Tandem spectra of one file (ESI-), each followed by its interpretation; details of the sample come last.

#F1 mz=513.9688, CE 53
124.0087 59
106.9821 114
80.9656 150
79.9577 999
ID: Reads as inorganic or metal-containing ion. (p = 0.80) The spectrum may be mixed. Eluted at 5.9 min.

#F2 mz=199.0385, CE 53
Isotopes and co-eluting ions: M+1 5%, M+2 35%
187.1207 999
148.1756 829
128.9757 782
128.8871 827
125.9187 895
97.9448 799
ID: Reads as inorganic or metal-containing ion. (p = 0.65). Eluted at 6.3 min.

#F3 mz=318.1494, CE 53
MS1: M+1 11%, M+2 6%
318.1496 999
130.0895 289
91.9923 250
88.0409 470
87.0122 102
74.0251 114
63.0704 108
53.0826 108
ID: Low-mass fragments fit 88.0409 C3H6NO2-, 74.0251 C2H4NO2-. Often a marker: 74.0251 (glycinate); isomers are possible. No formula scored well. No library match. Eluted at 8.5 min.

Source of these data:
Instrument: Thermo Q Exactive Orbitrap
Preparation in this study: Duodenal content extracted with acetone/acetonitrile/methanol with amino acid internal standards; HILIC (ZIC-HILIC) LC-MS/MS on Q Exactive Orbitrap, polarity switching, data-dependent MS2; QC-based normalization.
Run type: pooled QC
Sample: material: Duodenum; sample source: Quality Control; chromatography: HILIC; Merck SeQuant ZIC-HILIC (150 x 2.1 mm, 5 µm)
Study: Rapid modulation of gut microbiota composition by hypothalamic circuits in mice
